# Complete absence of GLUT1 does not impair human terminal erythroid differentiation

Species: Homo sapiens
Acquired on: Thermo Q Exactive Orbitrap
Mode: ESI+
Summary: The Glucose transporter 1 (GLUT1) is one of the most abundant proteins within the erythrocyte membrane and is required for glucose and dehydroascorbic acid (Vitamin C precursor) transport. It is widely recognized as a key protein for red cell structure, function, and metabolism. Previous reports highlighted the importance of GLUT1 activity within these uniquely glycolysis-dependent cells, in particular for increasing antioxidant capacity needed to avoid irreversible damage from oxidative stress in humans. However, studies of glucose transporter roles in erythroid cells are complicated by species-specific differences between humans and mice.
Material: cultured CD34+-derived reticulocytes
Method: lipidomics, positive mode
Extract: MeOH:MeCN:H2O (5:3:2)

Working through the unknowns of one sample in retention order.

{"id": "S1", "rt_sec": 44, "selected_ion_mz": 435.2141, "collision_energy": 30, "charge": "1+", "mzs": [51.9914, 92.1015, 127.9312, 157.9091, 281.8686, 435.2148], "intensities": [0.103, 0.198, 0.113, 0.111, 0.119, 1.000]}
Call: Ion formula C22H36KO6+; adduct and structure open. Another ion of the same compound would help confirm this.

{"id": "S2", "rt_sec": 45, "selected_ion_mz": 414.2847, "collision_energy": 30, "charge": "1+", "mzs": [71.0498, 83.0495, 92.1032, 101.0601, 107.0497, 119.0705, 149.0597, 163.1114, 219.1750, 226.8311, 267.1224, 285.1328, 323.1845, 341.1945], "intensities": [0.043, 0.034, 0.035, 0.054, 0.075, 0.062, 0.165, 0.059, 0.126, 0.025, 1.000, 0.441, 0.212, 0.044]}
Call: Ion formula C22H40NO6+; adduct and structure open. Some main peaks are unassigned, so the spectrum may be mixed.

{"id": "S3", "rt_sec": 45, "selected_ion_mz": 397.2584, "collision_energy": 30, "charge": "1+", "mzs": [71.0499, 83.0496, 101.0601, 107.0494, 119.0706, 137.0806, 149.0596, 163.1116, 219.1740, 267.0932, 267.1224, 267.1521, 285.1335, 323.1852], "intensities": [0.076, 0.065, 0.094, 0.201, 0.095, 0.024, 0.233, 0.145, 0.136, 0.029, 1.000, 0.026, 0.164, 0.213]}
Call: Likely CC(C)(C)c1cc(CCC(=O)OCC(CO)(CO)CO)cc(C(C)(C)C)c1O (C22H36O6, [M+H]+). Estimated probability 0.71.
Ranked candidates for C22H36O6 [M+H]+: CC(C)(C)c1cc(CCC(=O)OCC(CO)(CO)CO)cc(C(C)(C)C)c1O, p=0.71; CC(C)(C)c1cc(CCC(=O)C(O)C(CO)(CO)CO)cc(C(C)(C)C)c1O, p=0.03; none of these, p=0.26
Peak formulas, by exact mass: 71.0499 C4H7O+; 83.0496 C5H7O+; 101.0601 C5H9O2+; 107.0494 C7H7O+ hydroxybenzyl; 119.0706 C5H11O3+; 149.0596 C9H9O2+; 163.1116 C11H15O+; 267.1224 C14H19O5+; 285.1335 C14H21O6+; 323.1852 C18H27O5+ (loss of C4H10O)

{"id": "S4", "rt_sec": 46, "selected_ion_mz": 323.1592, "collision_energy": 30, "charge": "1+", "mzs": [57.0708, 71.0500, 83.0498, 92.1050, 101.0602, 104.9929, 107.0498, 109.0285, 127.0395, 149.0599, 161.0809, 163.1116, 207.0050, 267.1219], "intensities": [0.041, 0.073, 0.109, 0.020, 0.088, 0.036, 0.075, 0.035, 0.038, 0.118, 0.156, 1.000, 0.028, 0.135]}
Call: Unassigned. The spectrum may be mixed.

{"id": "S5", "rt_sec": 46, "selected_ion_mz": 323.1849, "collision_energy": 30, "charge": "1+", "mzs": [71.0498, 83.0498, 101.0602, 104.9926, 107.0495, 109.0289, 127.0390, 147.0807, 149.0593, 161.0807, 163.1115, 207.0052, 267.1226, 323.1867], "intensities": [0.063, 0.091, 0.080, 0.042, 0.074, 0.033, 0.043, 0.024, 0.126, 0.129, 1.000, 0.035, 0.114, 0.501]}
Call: Best ion formula, uncertain: C18H27O5+. Estimated probability 0.60.
Ranked candidates for C18H26O5 [M+H]+: CC(C)(C)c1cc(CCC(=O)OCC2(CO)COC2)ccc1O (in silico), p=0.14; none of these, p=0.86
Peak formulas, by exact mass: 71.0498 C4H7O+; 83.0498 C5H7O+; 101.0602 C5H9O2+; 107.0495 C7H7O+; 127.0390 C6H7O3+; 149.0593 C9H9O2+; 161.0807 C7H13O4+; 163.1115 C11H15O+; 267.1226 C14H19O5+ (loss of C4H8); 323.1867 C18H27O5+ (precursor)

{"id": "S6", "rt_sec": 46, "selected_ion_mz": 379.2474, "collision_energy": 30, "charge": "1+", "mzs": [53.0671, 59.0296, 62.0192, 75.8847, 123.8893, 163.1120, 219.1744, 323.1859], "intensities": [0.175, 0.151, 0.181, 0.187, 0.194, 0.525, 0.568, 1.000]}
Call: Best ion formula, uncertain: C22H35O5+. Estimated probability 0.53.
Ranked candidates: CC(C)(C)c1cc(CCC(=O)OCC(CO)(CO)CO)cc(C(C)(C)C)c1O as [M+H-H2O]+, p=0.08; CCCCC(Cc1cc(C(C)(C)C)c(O)c(C(C)(C)C)c1)(C(=O)O)C(=O)O as [M+H]+, p=0.06; CCOC(=O)C(Cc1cc(C(C)(C)C)c(O)c(C(C)(C)C)c1)C(=O)OCC as [M+H]+, p=0.04; none of these, p=0.82
Peak formulas, by exact mass: 163.1120 C11H15O+; 219.1744 C15H23O+; 323.1859 C18H27O5+ (loss of C4H8)

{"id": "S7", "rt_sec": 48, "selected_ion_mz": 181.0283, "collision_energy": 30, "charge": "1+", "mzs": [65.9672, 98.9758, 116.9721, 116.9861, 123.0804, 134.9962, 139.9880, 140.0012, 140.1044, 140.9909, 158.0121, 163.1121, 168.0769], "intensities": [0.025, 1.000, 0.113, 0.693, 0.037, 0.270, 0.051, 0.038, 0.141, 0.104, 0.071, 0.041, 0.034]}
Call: Reads as inorganic or metal-containing ion. Estimated probability 0.80. The spectrum may be mixed.

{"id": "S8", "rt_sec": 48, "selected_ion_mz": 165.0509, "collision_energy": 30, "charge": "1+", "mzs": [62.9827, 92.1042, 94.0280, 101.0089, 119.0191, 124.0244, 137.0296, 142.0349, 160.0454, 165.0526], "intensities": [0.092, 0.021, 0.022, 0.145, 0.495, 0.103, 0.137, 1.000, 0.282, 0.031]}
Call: Likely magnesium adduct ion: MgC6H9N2O2+. Estimated probability 0.94.

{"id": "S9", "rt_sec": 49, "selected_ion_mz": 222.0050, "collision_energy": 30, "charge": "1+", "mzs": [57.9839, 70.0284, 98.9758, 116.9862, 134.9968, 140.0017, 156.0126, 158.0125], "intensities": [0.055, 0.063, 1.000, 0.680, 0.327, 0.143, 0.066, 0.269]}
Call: Likely calcium adduct ion: CaC5H10O7+. Estimated probability 0.91. The spectrum may be mixed.

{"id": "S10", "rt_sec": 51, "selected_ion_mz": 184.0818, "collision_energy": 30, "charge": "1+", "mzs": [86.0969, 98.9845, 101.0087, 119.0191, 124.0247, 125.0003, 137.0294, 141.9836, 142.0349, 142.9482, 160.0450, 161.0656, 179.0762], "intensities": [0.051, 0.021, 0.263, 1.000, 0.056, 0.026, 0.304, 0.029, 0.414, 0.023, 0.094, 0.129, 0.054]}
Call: Likely magnesium adduct ion: MgC7H14NO3+. Estimated probability 0.67.

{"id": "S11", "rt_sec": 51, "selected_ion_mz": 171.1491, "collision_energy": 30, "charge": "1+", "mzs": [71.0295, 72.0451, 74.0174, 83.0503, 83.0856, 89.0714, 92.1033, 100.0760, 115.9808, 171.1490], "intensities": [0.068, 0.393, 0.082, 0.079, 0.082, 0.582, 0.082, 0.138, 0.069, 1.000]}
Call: [M+H]+ of C9H18N2O; best candidate, uncertain: 3-Cyclohexyl-1,1-dimethylurea, CN(C)C(=O)NC1CCCCC1. Estimated probability 0.52.
Ranked candidates for C9H18N2O [M+H]+: 3-Cyclohexyl-1,1-dimethylurea, CN(C)C(=O)NC1CCCCC1, p=0.52; none of these, p=0.48
Peak formulas, by exact mass: 72.0451 C3H6NO+ (loss of C6H13N); 83.0503 C5H7O+ (loss of C4H12N2); 83.0856 C6H11+ (loss of C3H8N2O); 89.0714 C3H9N2O+ (loss of C6H10); 100.0760 C5H10NO+ (loss of C4H9N); 171.1490 C9H19N2O+ (precursor)

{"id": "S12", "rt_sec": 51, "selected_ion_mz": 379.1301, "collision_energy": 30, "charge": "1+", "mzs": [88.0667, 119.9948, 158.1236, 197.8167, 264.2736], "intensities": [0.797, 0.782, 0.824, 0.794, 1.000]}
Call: Ion formula C21H24KO4+; adduct and structure open. Another ion of the same compound would help confirm this. Some main peaks are unassigned, so the spectrum may be mixed. The spectrum may be mixed.

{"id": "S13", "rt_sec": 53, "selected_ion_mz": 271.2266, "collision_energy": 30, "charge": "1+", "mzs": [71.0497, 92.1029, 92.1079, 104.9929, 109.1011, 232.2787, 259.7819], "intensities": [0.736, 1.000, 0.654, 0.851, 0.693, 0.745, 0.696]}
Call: Ion formula C16H31O3+; adduct and structure open. This scan alone may not settle the call. Some main peaks are unassigned, so the spectrum may be mixed.

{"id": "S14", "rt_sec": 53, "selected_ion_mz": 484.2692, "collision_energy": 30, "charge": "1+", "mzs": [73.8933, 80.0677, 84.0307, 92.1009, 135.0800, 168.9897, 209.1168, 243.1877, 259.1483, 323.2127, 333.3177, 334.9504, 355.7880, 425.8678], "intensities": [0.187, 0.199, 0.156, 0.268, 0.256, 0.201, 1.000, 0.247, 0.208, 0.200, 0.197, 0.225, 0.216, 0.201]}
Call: Ion formula C28H38NO6+; adduct and structure open. This scan alone may not settle the call. Some main peaks are unassigned, so the spectrum may be mixed.

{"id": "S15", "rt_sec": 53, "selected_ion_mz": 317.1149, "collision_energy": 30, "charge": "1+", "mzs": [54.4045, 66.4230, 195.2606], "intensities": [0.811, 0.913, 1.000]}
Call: Ion formula C16H22KO4+; adduct and structure open. Another ion of the same compound would help confirm this. Some main peaks are unassigned, so the spectrum may be mixed.
